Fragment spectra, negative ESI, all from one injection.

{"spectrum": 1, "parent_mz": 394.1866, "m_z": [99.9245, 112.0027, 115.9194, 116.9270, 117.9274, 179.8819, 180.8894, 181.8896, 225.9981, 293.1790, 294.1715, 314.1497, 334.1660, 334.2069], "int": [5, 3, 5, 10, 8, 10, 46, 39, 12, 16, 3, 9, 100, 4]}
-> Best ion formula, uncertain: C20H28NO7-. This ion alone may not settle the call. The spectrum may be mixed. RT 1.6 min. Energy setting: 21.5.

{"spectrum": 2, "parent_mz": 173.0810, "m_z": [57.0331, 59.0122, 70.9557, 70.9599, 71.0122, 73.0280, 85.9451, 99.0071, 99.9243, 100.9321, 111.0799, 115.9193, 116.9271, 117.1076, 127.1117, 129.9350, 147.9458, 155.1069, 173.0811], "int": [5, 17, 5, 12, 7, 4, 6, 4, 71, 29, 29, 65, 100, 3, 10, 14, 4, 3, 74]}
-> Reads as inorganic or metal-containing ion. RT 1.6 min. Energy setting: 21.5.

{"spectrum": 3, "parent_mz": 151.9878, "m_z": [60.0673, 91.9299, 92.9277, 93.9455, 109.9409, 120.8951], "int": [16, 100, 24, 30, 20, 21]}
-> Reads as inorganic or metal-containing ion. RT 1.6 min. Energy setting: 21.5.

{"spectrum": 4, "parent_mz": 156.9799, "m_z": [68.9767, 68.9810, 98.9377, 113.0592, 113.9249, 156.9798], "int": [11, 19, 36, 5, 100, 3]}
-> Reads as inorganic or metal-containing ion. RT 1.6 min. Energy setting: 21.5.

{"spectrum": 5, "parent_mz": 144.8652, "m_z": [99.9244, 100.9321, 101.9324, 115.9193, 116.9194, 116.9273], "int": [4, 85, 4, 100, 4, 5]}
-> Reads as inorganic or metal-containing ion. The spectrum may be mixed. RT 1.6 min. Energy setting: 21.5.

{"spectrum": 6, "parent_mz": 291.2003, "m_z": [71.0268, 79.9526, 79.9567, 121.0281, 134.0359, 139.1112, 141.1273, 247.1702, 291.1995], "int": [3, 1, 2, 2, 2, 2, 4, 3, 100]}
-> Best ion formula, uncertain: C15H31O3S-. RT 1.6 min. Energy setting: 21.5.

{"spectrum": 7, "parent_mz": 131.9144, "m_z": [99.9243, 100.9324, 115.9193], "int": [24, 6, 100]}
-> Reads as inorganic or metal-containing ion. A better scan would help confirm this. RT 1.7 min. Energy setting: 21.5.

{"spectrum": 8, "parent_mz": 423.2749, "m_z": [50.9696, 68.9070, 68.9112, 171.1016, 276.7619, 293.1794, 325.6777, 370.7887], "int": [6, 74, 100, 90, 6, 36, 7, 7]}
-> Best ion formula, uncertain: C24H39O6-. A better scan would help confirm this. Much of the strong signal is not assigned to this ion. RT 1.6 min. Energy setting: 21.5.

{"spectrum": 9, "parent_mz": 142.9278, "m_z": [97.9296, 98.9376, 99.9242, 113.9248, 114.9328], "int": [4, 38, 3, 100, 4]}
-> Reads as inorganic or metal-containing ion. RT 1.7 min. Energy setting: 21.5.

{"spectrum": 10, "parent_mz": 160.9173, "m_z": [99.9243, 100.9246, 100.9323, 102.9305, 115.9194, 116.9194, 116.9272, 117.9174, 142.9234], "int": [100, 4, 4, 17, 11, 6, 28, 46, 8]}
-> Reads as inorganic or metal-containing ion. The spectrum may be mixed. RT 1.7 min. Energy setting: 21.5.

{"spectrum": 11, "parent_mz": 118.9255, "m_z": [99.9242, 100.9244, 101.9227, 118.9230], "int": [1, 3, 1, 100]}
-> Reads as inorganic or metal-containing ion. RT 1.7 min. Energy setting: 21.5.

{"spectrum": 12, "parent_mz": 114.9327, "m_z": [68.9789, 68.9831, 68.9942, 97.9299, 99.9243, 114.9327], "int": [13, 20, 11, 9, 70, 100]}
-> Reads as inorganic or metal-containing ion. A better scan would help confirm this. RT 1.7 min. Energy setting: 21.5.

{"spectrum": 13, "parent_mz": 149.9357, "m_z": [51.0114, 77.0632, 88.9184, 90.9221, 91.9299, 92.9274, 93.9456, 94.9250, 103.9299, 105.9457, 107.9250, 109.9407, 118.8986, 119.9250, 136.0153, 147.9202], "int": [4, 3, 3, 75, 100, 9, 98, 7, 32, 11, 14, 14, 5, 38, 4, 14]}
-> Reads as inorganic or metal-containing ion. RT 1.6 min. Energy setting: 21.5.

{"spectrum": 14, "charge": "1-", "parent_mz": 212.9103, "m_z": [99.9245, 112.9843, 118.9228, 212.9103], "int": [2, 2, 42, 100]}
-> Reads as inorganic or metal-containing ion. RT 1.7 min. Energy setting: 21.5.

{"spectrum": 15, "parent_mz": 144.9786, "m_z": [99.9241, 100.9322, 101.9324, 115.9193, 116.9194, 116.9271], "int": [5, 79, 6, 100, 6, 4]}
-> Reads as inorganic or metal-containing ion. The spectrum may be mixed. RT 1.6 min. Energy setting: 21.5.

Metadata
Species: Solanum lycopersicum
Mass spectrometer: Thermo Q Exactive Plus Orbitrap
Run details: strain: Moneymaker; treatment: control (no waterlogging); method: C30 reversed phase, negative mode; material: roots; extract: isopropanol/chloroform/methanol lipid extraction; chromatography: Reversed phase; Thermo Accucore C30 (150 x 2.1mm,2.6um)
Title: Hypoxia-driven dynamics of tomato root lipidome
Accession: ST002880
